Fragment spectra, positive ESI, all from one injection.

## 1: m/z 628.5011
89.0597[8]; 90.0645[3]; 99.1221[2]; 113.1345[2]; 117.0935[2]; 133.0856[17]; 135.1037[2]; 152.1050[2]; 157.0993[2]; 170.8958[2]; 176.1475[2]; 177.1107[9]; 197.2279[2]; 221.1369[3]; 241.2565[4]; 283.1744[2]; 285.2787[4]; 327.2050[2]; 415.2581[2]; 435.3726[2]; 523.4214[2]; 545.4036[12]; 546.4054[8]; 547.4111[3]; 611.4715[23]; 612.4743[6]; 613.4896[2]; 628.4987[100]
[M+NH4]+ of C32H66O10; a weak lead is CCCCCCCCCCCCCCOCCOCCOCCOCCOCCOCCOCCOCCOCCO or something close to it. Likely class: Organooxygen compounds. Eluted at 7.3 min.
Peaks:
628.4987 C32H70NO10+ precursor
611.4715 C32H67O10+
523.4214 C28H59O8+
435.3726 C24H51O6+
415.2581 C18H39O10+
285.2787 C18H37O2+
283.1744 C12H27O7+
221.1369 C10H21O5+
197.2279 C14H29+
177.1107 C8H17O4+
133.0856 C6H13O3+
113.1345 C8H17+
89.0597 C4H9O2+
Ranked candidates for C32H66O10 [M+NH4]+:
CCCCCCCCCCCCCCOCCOCCOCCOCCOCCOCCOCCOCCOCCO: 51%
CCCCCCCOCCOCCOCCOCCOCCOCCOCCOCCOCCOCCCCCCC: 4%
CC(C)(C)OCCCCCCCCCCCCOCCOCCOCCOCCOCCOCCOCCOCCO: 4%
CCCCCCCCOCCOCCOCCOCCOCCOCCOCCOCCOCCOCCCCCC: 3%
something else: 38%

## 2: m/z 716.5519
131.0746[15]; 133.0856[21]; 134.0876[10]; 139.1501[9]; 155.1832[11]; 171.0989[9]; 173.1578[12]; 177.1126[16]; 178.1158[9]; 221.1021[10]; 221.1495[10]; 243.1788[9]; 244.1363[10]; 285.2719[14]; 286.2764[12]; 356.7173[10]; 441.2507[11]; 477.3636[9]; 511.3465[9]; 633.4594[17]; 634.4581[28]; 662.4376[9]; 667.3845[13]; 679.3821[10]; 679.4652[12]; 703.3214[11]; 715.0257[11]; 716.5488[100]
Tentative composition C36H78NO12+. A better scan would help confirm this. Eluted at 7.3 min.

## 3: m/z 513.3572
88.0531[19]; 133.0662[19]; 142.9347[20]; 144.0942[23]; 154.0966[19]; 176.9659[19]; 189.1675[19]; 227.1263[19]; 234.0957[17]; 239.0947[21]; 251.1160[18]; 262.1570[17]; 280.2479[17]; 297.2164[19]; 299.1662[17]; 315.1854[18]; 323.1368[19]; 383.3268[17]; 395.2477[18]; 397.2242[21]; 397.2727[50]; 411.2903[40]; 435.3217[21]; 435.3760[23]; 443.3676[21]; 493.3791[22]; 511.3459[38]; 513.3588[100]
Tentative composition C32H49O5+. Some main peaks are unassigned, so the spectrum may be mixed. Eluted at 7.1 min.

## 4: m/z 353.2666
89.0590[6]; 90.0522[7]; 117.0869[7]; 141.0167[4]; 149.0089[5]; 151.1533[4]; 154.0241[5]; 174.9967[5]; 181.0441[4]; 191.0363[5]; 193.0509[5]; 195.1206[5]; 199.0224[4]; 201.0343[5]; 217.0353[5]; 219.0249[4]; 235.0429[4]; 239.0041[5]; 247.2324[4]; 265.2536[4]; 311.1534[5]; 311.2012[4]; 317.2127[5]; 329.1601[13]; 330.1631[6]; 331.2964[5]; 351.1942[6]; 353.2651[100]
Composition C19H38NaO4+; not identified further. This ion alone may not settle the call. Eluted at 7.2 min.

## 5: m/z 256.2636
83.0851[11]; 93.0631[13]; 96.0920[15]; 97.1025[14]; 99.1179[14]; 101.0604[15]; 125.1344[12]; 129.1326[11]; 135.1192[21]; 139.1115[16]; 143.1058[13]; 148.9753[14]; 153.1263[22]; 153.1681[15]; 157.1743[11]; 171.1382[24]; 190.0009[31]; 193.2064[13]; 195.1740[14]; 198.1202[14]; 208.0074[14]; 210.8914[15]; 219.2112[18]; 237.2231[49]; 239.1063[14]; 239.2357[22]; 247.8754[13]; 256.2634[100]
Tentative composition C16H34NO+. A better scan would help confirm this. Some main peaks are unassigned, so the spectrum may be mixed. Eluted at 7.1 min.

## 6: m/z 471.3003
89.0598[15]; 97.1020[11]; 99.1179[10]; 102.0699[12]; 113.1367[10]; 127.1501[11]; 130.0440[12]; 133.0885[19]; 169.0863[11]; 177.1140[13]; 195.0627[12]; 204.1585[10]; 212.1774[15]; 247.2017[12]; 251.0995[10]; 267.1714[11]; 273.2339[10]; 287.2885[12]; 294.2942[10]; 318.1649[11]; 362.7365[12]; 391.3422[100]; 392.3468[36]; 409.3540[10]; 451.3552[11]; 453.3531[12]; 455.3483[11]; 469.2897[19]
Composition C22H47O8S+; not identified further. A better scan would help confirm this. Eluted at 7.1 min.

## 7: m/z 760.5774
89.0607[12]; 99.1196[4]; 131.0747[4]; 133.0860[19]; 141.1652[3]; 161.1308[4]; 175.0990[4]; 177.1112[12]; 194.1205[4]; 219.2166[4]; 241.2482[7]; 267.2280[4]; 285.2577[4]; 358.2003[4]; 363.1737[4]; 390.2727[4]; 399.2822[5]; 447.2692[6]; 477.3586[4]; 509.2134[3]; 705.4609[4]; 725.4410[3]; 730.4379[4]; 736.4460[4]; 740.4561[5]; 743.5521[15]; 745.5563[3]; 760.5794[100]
Tentative composition C38H82NO13+. Eluted at 7.2 min.

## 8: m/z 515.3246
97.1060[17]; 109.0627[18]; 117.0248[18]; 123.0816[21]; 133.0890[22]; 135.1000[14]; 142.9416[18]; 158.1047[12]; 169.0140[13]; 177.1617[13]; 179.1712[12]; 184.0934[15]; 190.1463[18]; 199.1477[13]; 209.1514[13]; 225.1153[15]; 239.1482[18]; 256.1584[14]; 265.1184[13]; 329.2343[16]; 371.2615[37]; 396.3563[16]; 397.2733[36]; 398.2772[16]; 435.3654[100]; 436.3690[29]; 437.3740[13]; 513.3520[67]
Tentative composition C24H51O9S+. A better scan would help confirm this. Eluted at 7.1 min.

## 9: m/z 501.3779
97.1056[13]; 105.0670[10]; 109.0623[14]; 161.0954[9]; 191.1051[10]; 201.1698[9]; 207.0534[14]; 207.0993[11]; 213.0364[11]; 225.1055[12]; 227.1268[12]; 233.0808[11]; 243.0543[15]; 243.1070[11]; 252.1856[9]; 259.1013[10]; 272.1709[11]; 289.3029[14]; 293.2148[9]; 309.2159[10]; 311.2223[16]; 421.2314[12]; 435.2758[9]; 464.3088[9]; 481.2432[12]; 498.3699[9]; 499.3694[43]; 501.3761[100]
Tentative composition C26H54NaO7+. This ion alone may not settle the call. Eluted at 7.2 min.

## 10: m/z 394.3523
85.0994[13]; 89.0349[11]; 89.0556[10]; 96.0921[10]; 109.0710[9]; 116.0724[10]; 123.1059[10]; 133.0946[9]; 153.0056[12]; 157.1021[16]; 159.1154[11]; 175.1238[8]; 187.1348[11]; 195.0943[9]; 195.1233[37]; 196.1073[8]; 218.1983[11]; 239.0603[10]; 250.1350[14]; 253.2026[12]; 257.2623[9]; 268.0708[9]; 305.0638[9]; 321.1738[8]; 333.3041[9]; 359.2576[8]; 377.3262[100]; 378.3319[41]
Ion C21H48NO5+, likely [M+NH4]+ of C21H44O5; structure open. A better scan would help confirm this. Eluted at 7.0 min.
Peaks:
377.3262 C21H45O5+
333.3041 C19H41O4+
195.1233 C8H19O5+
187.1348 C10H19O3+
159.1154 C12H15+
85.0994 C6H13+
Ranked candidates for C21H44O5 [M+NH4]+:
2-[2-[2-(2-tridecoxyethoxy)ethoxy]ethoxy]ethanol, CCCCCCCCCCCCCOCCOCCOCCOCCO: 21%
2-[2-[2-[2-(11-methyldodecoxy)ethoxy]ethoxy]ethoxy]ethanol, CC(C)CCCCCCCCCCOCCOCCOCCOCCO: 9%
CCCCCCCCCC(C)CCOCCOCCOCCOCCO (in silico): 3%
something else: 67%

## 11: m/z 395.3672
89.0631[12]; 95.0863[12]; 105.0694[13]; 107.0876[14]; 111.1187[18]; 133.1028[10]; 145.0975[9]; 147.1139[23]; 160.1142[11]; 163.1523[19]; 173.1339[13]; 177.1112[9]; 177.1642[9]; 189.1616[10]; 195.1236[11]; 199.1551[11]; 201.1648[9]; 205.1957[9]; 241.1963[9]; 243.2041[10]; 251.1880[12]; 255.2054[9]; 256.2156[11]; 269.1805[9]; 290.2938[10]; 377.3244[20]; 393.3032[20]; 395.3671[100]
Tentative composition C29H47+. A better scan would help confirm this. Eluted at 7.1 min.

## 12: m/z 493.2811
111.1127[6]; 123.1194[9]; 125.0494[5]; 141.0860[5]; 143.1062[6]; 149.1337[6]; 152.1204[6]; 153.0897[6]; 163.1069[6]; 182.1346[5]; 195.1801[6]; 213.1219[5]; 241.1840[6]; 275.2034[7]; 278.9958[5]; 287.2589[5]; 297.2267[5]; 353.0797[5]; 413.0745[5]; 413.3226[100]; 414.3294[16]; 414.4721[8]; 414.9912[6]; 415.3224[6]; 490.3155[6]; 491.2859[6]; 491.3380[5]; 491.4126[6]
[M+Na]+ of C22H46O8S; a weak lead is CCCCCCCCCCCCCCOCCOCCOCCOCCOS(=O)(=O)O or something close to it. This ion alone may not settle the call. Eluted at 7.1 min.
Peaks:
413.3226 C22H46NaO5+
287.2589 C17H35O3+
275.2034 C15H31O2S+
149.1337 C11H17+
143.1062 C8H15O2+

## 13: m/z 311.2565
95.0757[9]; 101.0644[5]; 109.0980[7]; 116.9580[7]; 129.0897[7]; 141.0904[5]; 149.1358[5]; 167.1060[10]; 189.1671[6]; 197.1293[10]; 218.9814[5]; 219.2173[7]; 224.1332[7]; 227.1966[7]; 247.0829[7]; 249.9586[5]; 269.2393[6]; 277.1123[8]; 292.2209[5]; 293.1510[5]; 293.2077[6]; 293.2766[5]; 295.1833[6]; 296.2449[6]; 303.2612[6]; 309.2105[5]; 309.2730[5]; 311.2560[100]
Tentative composition C19H35O3+. A better scan would help confirm this. Eluted at 7.1 min.

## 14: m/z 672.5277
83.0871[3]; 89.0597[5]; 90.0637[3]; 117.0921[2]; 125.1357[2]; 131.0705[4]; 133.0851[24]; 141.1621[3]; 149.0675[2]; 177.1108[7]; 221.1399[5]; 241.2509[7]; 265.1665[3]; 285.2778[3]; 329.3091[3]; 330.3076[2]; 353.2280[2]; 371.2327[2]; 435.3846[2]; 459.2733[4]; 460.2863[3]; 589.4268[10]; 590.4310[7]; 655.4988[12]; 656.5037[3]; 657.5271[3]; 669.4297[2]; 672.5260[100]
[M+NH4]+ of C34H70O11; a weak lead is CCCCCCCCCCCCCCOCCOCCOCCOCCOCCOCCOCCOCCOCCOCCO or something close to it. Eluted at 7.2 min.
Peaks:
672.5260 C34H74NO11+ precursor
655.4988 C34H71O11+
285.2778 C18H37O2+
265.1665 C12H25O6+
241.2509 C16H33O+
221.1399 C10H21O5+
177.1108 C8H17O4+
141.1621 C10H21+
133.0851 C6H13O3+
131.0705 C6H11O3+
117.0921 C6H13O2+
89.0597 C4H9O2+
83.0871 C6H11+
Ranked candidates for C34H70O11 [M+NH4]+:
CCCCCCCCCCCCCCOCCOCCOCCOCCOCCOCCOCCOCCOCCOCCO: 69%
something else: 31%

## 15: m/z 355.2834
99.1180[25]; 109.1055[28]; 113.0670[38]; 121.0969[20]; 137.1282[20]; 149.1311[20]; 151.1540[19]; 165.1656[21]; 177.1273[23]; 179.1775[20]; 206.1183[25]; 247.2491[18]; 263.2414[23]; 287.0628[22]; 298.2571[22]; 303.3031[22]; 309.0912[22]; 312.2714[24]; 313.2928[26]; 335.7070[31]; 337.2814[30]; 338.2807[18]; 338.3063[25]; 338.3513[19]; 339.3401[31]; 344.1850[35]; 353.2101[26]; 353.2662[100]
By mass alone: 165.1656 C12H21+, 99.1180 C7H15+. Formula: undetermined. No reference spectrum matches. Eluted at 7.1 min.

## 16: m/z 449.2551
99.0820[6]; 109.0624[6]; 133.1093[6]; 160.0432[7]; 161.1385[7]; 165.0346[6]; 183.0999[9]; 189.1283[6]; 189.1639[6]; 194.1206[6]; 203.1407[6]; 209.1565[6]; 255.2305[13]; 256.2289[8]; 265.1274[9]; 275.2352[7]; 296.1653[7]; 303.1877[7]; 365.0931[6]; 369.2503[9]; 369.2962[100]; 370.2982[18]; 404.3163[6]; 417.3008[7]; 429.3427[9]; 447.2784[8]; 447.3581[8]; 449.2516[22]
[M+Na]+ of C20H42O7S; probably 2-[2-(2-tetradecoxyethoxy)ethoxy]ethyl hydrogen sulfate, CCCCCCCCCCCCCCOCCOCCOCCOS(=O)(=O)O or a near isomer. A better scan would help confirm this. Eluted at 7.0 min.
Peaks:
449.2516 C20H42NaO7S+ precursor
369.2962 C20H42NaO4+
265.1274 C11H21O7+
255.2305 C16H31O2+
189.1639 C14H21+
189.1283 C13H17O+
109.0624 C5H10NaO+
99.0820 C6H11O+
Ranked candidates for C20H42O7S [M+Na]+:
2-[2-(2-tetradecoxyethoxy)ethoxy]ethyl hydrogen sulfate, CCCCCCCCCCCCCCOCCOCCOCCOS(=O)(=O)O: 74%
something else: 26%

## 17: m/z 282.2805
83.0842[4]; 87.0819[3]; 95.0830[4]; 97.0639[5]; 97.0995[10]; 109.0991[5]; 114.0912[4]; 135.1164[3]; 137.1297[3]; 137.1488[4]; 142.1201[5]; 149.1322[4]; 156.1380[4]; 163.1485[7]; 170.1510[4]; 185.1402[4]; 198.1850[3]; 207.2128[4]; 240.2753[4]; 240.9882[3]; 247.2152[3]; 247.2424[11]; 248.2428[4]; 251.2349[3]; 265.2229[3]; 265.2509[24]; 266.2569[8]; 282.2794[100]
Tentatively the lipid FA 18:1 amide (C18H35NO, [M+H]+). Eluted at 7.3 min.
Peaks:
282.2794 C18H36NO+ precursor
265.2509 C18H33O+
251.2349 C17H31O+
247.2424 C18H31+
207.2128 C15H27+
198.1850 C12H24NO+
156.1380 C9H18NO+
149.1322 C11H17+
135.1164 C10H15+
114.0912 C6H12NO+
97.0995 C7H13+
97.0639 C6H9O+
87.0819 C5H11O+
83.0842 C6H11+

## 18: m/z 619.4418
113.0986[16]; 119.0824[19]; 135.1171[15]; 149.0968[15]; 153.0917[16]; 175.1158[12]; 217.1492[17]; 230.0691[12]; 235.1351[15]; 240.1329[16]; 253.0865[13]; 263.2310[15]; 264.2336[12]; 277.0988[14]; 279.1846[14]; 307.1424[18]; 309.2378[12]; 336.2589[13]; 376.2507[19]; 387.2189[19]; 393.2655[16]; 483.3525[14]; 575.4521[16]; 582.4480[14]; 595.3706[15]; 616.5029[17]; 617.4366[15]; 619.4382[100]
Tentative composition C31H64NaO10+. This ion alone may not settle the call. Eluted at 7.0 min.

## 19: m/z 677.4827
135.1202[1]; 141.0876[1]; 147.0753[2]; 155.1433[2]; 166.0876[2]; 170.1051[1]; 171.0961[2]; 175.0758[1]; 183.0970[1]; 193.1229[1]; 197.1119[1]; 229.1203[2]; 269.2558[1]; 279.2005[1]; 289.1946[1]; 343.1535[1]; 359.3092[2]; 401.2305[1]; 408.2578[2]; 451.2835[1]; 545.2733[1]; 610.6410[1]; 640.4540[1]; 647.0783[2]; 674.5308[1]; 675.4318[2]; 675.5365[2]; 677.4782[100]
Tentative composition C34H70NaO11+. This ion alone may not settle the call. Eluted at 7.3 min.

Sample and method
Organism: Homo sapiens
Acquired on: maXis
Study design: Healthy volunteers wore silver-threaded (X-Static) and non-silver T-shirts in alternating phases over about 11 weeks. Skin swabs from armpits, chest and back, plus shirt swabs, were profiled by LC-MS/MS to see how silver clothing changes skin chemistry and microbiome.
Sample metadata: clinical group: healthy; time: Week 11; method: reverse phase C18, positive ESI, Maxis Impact II; material: skin swab, upper back
Study: Lululemon clothes study
